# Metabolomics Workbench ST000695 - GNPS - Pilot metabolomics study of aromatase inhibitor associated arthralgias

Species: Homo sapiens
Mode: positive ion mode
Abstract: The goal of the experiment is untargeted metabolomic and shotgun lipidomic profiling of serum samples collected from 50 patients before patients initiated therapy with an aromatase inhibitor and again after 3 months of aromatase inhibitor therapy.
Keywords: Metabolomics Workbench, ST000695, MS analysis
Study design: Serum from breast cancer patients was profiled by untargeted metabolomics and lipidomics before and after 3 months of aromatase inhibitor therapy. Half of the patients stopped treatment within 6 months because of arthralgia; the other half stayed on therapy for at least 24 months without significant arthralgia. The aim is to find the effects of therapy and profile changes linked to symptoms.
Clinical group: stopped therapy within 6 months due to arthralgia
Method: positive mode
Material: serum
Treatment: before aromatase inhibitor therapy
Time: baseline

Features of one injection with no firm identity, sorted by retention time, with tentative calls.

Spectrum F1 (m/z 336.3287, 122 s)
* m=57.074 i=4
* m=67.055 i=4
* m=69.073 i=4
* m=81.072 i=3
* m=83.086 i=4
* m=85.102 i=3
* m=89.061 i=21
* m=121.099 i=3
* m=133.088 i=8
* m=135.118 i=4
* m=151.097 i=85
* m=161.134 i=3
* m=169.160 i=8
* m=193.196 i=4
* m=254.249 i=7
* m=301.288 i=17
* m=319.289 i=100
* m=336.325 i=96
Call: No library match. No formula scored well. By mass alone: 169.160 C11H21O+, 89.061 C4H9O2+. Possible markers: 89.061 (polyethylene glycol unit).

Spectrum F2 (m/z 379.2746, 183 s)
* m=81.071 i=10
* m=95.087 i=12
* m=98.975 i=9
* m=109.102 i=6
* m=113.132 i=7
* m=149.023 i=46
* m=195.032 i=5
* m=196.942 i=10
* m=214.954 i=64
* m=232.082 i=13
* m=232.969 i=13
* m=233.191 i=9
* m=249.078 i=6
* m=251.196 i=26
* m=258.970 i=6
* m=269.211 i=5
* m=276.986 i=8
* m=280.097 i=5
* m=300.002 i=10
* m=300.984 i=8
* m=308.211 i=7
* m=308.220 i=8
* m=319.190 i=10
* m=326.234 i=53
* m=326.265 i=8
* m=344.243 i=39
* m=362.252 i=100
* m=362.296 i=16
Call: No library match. No formula scored well. By mass alone: 113.132 C8H17+, 109.102 C8H13+, 95.087 C7H11+, 81.071 C6H9+.

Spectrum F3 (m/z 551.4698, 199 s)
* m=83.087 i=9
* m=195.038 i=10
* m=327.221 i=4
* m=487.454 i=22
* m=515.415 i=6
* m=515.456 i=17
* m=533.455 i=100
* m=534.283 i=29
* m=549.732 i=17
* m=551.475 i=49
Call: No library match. Tentative formulas, best first: C34H63O5+ 0.41. Losses from the precursor: CH2O2 + H2O to 487.454.

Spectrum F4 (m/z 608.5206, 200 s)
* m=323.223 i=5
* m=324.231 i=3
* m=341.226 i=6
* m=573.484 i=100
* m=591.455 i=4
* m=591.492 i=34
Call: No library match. Tentative formulas, best first: C32H70N3O7+ 0.09. Losses from the precursor: H2O + NH3 to 573.484.

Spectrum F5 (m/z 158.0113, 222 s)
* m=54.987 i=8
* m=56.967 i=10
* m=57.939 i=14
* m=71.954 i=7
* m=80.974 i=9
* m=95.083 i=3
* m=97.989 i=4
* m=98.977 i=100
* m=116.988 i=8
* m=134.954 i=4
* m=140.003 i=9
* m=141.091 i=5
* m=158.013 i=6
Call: Likely inorganic or metal-containing ion.

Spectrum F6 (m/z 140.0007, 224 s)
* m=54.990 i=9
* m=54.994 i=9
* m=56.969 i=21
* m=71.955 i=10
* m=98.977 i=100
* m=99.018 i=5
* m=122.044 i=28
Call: Likely inorganic or metal-containing ion.

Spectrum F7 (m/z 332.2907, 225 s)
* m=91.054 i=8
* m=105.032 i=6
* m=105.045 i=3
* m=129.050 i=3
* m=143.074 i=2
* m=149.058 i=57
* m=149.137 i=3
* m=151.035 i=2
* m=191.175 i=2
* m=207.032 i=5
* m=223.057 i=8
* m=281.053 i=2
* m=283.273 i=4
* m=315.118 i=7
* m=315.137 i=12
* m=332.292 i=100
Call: Ion formula probably C20H39NNaO+. Another ion of the same compound would help confirm this.

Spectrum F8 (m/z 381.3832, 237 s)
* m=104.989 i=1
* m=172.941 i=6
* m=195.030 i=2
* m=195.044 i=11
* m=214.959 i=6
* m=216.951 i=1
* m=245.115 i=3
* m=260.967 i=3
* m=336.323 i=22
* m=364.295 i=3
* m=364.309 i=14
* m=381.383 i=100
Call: Ion formula probably C24H49N2O+.

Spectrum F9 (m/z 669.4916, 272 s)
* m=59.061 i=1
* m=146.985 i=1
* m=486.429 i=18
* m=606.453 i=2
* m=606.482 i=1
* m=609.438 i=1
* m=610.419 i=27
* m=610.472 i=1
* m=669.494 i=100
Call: Tentatively the lipid SM 30:1;O2 (C35H71N2O6P, [M+Na]+).
Annotated peaks: 59.061 C2H7N2+ | 146.985 C4H4O4P+ | 609.438 C32H63N2NaO5P+ (C3H8O lost) | 610.419 C32H62NNaO6P+ (C3H9N lost) | 669.494 precursor

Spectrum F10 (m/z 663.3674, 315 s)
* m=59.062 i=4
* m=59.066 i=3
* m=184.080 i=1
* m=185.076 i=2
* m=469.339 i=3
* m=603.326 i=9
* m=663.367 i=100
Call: Ion formula probably C35H57N2O6P2+. Another ion of the same compound would help confirm this.
Annotated peaks: 603.326 C33H51NO5P2+• | 663.367 precursor

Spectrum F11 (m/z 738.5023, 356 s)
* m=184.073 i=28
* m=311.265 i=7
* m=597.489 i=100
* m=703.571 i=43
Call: Ion formula probably C41H73NO8P+.
Annotated peaks: 184.073 C5H15NO4P+ | 597.489 C39H65O4+

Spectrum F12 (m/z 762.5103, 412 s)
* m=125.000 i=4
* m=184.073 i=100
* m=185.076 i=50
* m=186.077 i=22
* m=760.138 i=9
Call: Ion formula probably C41H74NNaO8P+.

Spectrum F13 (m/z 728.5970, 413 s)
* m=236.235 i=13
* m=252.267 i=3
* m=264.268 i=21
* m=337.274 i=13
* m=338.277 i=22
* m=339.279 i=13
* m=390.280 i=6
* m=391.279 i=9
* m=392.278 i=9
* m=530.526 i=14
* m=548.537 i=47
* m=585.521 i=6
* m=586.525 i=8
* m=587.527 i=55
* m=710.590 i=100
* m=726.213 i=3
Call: Ion C42H82NO8+, likely [M+H]+ of C42H81NO8; structure open.
Annotated peaks: 264.268 C18H34N+ | 337.274 C21H37O3+ | 390.280 C27H36NO+ | 392.278 C23H38NO4+ | 530.526 C36H68NO+ | 548.537 C36H70NO2+ | 585.521 C39H69O3+ | 587.527 C35H71O6+ | 710.590 C42H80NO7+ (H2O lost)

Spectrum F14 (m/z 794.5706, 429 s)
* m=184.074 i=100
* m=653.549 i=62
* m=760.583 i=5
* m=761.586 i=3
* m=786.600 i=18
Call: Ion formula probably C45H81NO8P+.
Annotated peaks: 184.074 C5H15NO4P+

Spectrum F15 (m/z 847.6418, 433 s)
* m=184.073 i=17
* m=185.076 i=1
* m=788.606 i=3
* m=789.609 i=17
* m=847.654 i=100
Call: Tentatively the lipid PC O-42:7 (C50H88NO7P, [M+H]+). What was isolated is the M+1 isotope of that ion.

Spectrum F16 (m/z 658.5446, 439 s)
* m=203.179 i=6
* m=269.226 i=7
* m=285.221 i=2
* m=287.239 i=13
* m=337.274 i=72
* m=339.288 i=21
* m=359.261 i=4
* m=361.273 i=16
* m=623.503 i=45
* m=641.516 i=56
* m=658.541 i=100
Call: Ion formula probably C41H72NO5+.
Annotated peaks: 203.179 C15H23+ | 269.226 C20H29+ | 287.239 C20H31O+ | 337.274 C21H37O3+ | 339.288 C21H39O3+ | 361.273 C23H37O3+ | 623.503 C41H67O4+ (H2O + NH3 lost) | 641.516 C41H69O5+ (NH3 lost) | 658.541 precursor

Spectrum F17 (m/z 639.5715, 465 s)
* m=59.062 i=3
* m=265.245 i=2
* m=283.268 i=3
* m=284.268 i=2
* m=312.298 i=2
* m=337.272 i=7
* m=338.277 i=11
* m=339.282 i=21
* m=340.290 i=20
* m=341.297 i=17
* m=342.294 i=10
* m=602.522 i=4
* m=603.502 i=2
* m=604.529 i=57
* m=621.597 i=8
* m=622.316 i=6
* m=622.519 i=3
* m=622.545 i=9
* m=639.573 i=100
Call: Ion formula probably C39H76NO5+. What was isolated is the M+1 isotope of that ion.

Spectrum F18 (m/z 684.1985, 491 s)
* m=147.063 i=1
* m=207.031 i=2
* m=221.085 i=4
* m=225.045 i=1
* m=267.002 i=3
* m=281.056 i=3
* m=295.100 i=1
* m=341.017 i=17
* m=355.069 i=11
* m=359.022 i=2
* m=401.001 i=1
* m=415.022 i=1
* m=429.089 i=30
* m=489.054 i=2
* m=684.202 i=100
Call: Likely siloxane background ion.

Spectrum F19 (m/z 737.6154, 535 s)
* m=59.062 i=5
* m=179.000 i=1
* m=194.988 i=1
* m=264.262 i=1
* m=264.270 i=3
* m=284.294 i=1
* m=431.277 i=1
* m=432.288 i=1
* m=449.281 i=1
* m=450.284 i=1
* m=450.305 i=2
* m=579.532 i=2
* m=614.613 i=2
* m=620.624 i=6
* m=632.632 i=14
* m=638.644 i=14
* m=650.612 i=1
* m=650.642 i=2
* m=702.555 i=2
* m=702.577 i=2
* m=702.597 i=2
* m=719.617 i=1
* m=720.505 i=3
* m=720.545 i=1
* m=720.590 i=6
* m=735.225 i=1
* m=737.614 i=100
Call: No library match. No formula scored well. Losses from the precursor: NH3 to 720.590, H2O + NH3 to 702.577.
